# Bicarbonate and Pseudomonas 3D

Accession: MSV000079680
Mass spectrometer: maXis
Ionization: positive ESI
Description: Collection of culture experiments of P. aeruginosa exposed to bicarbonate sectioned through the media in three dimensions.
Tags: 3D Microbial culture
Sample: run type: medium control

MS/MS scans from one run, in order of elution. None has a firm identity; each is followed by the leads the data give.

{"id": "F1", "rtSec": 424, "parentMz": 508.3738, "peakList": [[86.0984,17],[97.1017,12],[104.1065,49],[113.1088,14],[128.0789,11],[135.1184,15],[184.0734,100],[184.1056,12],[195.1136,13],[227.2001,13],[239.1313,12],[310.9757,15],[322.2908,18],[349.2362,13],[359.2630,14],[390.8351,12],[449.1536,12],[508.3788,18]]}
Tentative composition C26H55NO6P+. This scan alone may not settle the call.

{"id": "F2", "rtSec": 522, "parentMz": 661.5244, "peakList": [[89.0542,17],[126.0977,16],[133.0874,20],[140.0749,19],[184.0752,19,"C12H10NO+"],[212.2363,18,"C14H30N+"],[248.2413,18],[264.2672,34,"C18H34N+"],[307.2253,18,"C19H31O3+"],[311.2978,16],[338.1472,16],[391.3181,28],[393.2709,17],[393.3340,20],[502.4918,33],[503.5038,21],[520.5069,100,"C34H66NO2+"],[521.5070,20]]}
Tentative composition C36H74N2O6P+. This scan alone may not settle the call. Confidence 0.78.

{"id": "F3", "rtSec": 553, "parentMz": 800.5791, "peakList": [[71.0731,8],[89.0599,6],[184.0734,100,"C5H15NO4P+"],[184.1217,7],[185.0771,15],[265.9895,8],[266.9978,11],[271.0782,6],[283.9998,19],[284.0463,6,"C15H11NO3P+"],[288.1517,7],[488.2121,6],[502.4970,9,"C34H64NO+"],[520.5126,8],[522.5964,6,"C36H76N+"],[529.2385,6],[784.5828,8],[800.5796,7,"precursor"]]}
Probably PC 36:3;O, C44H82NO9P, as [M+H]+. Confidence 0.75.

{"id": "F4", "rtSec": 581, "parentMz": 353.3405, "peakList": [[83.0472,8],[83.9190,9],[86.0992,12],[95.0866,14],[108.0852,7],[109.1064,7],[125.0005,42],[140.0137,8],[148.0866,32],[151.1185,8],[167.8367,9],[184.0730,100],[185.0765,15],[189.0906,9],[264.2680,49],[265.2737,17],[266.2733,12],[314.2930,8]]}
Fragments with one fitting formula: 95.0866 C7H11+. Formula: undetermined. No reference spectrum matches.

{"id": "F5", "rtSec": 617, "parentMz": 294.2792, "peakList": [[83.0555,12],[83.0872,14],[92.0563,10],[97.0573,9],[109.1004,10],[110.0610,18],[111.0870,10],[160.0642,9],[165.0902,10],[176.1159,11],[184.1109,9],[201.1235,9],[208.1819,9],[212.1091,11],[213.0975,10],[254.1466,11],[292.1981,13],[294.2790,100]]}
Tentative composition C19H36NO+.

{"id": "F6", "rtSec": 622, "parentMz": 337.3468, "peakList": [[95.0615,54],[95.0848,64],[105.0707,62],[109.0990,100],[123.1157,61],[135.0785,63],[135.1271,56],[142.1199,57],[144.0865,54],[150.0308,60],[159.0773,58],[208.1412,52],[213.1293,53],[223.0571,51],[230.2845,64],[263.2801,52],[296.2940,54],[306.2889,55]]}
Tentative composition C23H45O+. Another ion of the same compound would help confirm this. Much of the strong signal is not assigned to this ion.

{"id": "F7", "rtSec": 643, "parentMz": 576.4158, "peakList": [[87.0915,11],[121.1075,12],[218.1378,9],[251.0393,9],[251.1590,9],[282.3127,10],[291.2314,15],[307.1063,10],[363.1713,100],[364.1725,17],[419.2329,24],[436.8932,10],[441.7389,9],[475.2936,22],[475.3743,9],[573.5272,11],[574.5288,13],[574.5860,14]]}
Fragments with one fitting formula: 87.0915 C4H11N2+. Formula: undetermined. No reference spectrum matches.

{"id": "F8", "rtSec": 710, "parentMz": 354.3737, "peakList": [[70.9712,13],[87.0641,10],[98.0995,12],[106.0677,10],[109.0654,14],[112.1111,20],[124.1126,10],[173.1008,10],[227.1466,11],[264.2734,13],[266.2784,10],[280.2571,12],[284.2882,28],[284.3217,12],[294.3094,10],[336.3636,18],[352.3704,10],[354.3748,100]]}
Neutral losses: H2O to 336.3636. Fragments with one fitting formula: 124.1126 C8H14N+, 112.1111 C7H14N+, 109.0654 C7H9O+. Formula: undetermined. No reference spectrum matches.
